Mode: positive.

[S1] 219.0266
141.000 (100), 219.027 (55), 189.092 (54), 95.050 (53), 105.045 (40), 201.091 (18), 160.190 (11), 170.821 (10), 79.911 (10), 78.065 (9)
Small ions: 95.050 C6H7O+. RT 0.4 min. CE 30.

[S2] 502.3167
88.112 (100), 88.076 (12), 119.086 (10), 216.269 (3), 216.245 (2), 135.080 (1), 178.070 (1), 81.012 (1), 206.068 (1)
Ranked ion formulas (unconfirmed): C29H44NO6+ (73% of fragment height). Small ions: 119.086 C9H11+, 88.112 C5H14N+, 88.076 C4H10NO+. RT 0.7 min. CE 30.

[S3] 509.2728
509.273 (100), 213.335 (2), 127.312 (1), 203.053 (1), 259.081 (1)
Tentative composition C25H42NaO9+. RT 0.7 min. CE 30.

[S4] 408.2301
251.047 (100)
Tentatively Isodecyl diphenyl phosphate, CC(C)CCCCCCCOP(=O)(Oc1ccccc1)Oc1ccccc1 (C22H31O4P, [M+NH4]+). A better scan would help confirm this. RT 1.8 min. CE 30.
Assigned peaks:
251.047 C12H12O4P+
Structure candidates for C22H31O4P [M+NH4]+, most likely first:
Isodecyl diphenyl phosphate, CC(C)CCCCCCCOP(=O)(Oc1ccccc1)Oc1ccccc1, p=65%
other, p=35%

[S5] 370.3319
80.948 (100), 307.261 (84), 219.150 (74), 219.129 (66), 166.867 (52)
Tentative composition C22H44NO3+. This ion alone may not settle the call. Much of the strong signal is not assigned to this ion. RT 2.0 min. CE 30.

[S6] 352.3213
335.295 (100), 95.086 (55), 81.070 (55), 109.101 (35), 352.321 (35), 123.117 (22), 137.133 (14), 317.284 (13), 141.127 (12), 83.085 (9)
Tentatively the lipid FA 22:3 (C22H38O2, [M+NH4]+). RT 2.0 min. CE 30.
Assigned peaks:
81.070 C6H9+
83.085 C6H11+
95.086 C7H11+
109.101 C8H13+
123.117 C9H15+
137.133 C10H17+
141.127 C9H17O+
317.284 C22H37O+ loss of H2O + NH3
335.295 C22H39O2+ loss of NH3
352.321 C22H42NO2+ (precursor)

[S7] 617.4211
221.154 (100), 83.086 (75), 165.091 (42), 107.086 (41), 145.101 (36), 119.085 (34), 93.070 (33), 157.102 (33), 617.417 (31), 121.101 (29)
C40H57O5+; most likely C40H56O5 as [M+H]+. No structure assigned. Likely class: Prenol lipids. RT 2.1 min. CE 30.
Assigned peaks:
83.086 C6H11+
93.070 C7H9+
107.086 C8H11+
119.085 C9H11+
121.101 C9H13+
145.101 C11H13+
157.102 C12H13+
165.091 C10H13O2+
221.154 C14H21O2+
617.417 C40H57O5+ (precursor)

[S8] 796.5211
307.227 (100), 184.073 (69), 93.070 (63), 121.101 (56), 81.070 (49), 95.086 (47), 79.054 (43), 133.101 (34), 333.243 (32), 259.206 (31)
Small ions: 133.101 C10H13+, 121.101 C9H13+, 95.086 C7H11+, 93.070 C7H9+, 81.070 C6H9+, 79.054 C6H7+. RT 2.9 min. CE 30.

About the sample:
Sample origin: Arabidopsis thaliana
MS platform: Thermo Q Exactive HF hybrid Orbitrap
Sample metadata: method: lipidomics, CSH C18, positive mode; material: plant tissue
Dataset: Arabidopsis Nit1 knockout metabolomics
Repository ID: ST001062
